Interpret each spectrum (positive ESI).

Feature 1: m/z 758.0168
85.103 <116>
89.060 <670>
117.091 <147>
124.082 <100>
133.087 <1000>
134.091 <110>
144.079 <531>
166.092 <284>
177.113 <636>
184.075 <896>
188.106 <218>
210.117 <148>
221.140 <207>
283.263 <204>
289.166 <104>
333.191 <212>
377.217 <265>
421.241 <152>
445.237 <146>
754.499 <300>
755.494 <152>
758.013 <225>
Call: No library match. Formula: undetermined. Low-mass fragments fit 89.060 C4H9O2+, 85.103 C6H13+. Possible markers: 89.060 (polyethylene glycol unit). RT = 8.3 min

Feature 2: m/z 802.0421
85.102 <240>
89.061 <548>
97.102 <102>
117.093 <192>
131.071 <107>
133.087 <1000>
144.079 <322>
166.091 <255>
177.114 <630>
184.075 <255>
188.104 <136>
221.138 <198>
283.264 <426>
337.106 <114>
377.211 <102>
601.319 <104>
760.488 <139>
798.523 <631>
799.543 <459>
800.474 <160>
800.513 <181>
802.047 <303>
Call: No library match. Formula: undetermined. Low-mass fragments fit 97.102 C7H13+, 89.061 C4H9O2+, 85.102 C6H13+. Possible markers: 89.061 (polyethylene glycol unit). RT = 8.3 min

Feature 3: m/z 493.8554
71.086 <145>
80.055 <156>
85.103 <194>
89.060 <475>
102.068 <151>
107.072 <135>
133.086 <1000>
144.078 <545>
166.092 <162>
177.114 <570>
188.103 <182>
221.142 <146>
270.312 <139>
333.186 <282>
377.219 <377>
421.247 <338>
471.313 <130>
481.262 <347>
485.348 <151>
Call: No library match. Formula: undetermined. Low-mass fragments fit 89.060 C4H9O2+, 85.103 C6H13+, 71.086 C5H11+. Possible markers: 89.060 (polyethylene glycol unit). RT = 8.6 min

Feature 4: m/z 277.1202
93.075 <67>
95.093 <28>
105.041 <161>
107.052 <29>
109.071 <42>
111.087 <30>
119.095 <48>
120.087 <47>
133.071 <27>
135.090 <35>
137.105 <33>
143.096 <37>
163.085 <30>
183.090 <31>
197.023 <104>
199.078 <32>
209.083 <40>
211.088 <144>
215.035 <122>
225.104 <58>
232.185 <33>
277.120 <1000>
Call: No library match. Candidate ion formulas, none certain: C14H17N2O4+ (score 0.09, explains 51%). RT = 3.9 min

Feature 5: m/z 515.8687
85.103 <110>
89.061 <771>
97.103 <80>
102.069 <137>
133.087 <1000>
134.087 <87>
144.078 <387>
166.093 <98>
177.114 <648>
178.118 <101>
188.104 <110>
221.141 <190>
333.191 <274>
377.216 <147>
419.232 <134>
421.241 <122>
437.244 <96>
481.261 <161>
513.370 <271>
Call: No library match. Formula: undetermined. Low-mass fragments fit 97.103 C7H13+, 89.061 C4H9O2+, 85.103 C6H13+. Possible markers: 89.061 (polyethylene glycol unit). RT = 8.5 min

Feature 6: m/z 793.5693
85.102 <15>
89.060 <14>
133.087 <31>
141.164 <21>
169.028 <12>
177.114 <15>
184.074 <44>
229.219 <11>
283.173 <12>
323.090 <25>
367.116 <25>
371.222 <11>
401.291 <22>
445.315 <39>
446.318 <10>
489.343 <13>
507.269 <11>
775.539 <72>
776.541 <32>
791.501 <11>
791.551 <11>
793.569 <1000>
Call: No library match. Formula: undetermined. Low-mass fragments fit 141.164 C10H21+, 89.060 C4H9O2+, 85.102 C6H13+. Possible markers: 89.060 (polyethylene glycol unit). RT = 8.7 min

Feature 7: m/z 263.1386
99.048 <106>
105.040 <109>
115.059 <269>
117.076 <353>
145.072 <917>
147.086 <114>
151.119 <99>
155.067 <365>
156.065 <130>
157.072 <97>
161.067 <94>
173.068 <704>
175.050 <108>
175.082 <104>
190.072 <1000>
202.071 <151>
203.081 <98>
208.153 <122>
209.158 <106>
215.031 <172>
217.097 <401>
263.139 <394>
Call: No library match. Formula: undetermined. Precursor loses C2H6O to 217.097. RT = 3.5 min

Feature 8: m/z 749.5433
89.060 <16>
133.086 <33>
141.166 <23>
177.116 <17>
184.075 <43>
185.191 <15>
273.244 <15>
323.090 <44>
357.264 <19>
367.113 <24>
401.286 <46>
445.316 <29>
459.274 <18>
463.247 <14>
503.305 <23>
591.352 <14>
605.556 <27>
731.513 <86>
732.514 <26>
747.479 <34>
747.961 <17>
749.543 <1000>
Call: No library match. Formula: undetermined. Low-mass fragments fit 89.060 C4H9O2+. Possible markers: 89.060 (polyethylene glycol unit). RT = 8.7 min

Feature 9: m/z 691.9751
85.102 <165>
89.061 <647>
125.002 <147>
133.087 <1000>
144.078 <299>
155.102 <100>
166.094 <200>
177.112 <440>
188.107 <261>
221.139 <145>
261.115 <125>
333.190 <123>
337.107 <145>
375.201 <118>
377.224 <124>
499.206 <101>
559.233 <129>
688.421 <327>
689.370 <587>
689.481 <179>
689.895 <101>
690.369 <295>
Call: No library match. Formula: undetermined. Low-mass fragments fit 89.061 C4H9O2+, 85.102 C6H13+. Possible markers: 89.061 (polyethylene glycol unit). RT = 8.4 min

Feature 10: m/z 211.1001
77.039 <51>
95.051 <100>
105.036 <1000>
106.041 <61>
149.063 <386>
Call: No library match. Candidate ion formulas, none certain: C8H19O4S+ (score 0.32, explains 84%). Low-mass fragments fit 95.051 C6H7O+. RT = 1.5 min

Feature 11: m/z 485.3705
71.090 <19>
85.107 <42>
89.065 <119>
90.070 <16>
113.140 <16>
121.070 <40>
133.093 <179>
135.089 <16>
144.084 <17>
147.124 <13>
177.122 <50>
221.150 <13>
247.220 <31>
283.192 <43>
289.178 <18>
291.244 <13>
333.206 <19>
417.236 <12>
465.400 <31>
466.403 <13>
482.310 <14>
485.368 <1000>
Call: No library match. Formula: undetermined. Low-mass fragments fit 147.124 C5H15N4O+. RT = 7.2 min

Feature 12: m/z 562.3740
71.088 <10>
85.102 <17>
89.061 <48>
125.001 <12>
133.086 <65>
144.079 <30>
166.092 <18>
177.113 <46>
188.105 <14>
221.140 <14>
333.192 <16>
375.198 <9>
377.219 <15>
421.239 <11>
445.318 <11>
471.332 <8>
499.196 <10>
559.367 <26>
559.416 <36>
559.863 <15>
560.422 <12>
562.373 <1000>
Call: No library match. Formula: undetermined. Low-mass fragments fit 89.061 C4H9O2+, 85.102 C6H13+, 71.088 C5H11+. Possible markers: 89.061 (polyethylene glycol unit). RT = 8.5 min

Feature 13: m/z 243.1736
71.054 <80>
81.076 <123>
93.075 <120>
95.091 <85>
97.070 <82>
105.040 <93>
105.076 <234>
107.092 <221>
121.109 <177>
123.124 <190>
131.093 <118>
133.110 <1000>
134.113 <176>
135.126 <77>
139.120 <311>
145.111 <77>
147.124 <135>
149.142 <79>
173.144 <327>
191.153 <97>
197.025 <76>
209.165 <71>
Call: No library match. Formula: undetermined. RT = 4.2 min

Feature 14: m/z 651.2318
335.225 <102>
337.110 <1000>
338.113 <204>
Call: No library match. Candidate ion formulas, none certain: C31H39O15+ (score 0.29, explains 87%). RT = 5.2 min

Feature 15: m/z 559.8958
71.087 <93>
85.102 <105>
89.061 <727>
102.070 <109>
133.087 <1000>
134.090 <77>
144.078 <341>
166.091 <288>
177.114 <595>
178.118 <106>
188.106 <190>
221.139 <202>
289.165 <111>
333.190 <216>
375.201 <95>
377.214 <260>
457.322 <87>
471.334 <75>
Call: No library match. Formula: undetermined. Low-mass fragments fit 89.061 C4H9O2+, 85.102 C6H13+, 71.087 C5H11+. Possible markers: 89.061 (polyethylene glycol unit). RT = 8.5 min

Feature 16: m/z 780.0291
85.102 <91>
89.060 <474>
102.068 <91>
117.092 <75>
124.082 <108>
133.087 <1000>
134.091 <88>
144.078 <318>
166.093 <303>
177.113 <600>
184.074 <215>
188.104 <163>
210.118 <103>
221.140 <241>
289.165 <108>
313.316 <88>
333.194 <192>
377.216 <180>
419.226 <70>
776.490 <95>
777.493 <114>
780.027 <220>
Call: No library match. Formula: undetermined. Low-mass fragments fit 89.060 C4H9O2+, 85.102 C6H13+. Possible markers: 89.060 (polyethylene glycol unit). RT = 8.3 min

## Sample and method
Sample origin: Homo sapiens
MS platform: maXis
Preparation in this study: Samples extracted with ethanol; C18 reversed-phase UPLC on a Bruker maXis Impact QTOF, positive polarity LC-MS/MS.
Study design: Untargeted metabolomics of late preterm infants sampled at three body sites: skin, oral cavity and stool. The design compares the metabolite profiles of the body sites, with solvent and swab blanks and standard mixes as controls.
Material: oral cavity swab
Clinical group: healthy late preterm infant
Method: C18 RP-UPLC maXis Impact positive mode
Tags: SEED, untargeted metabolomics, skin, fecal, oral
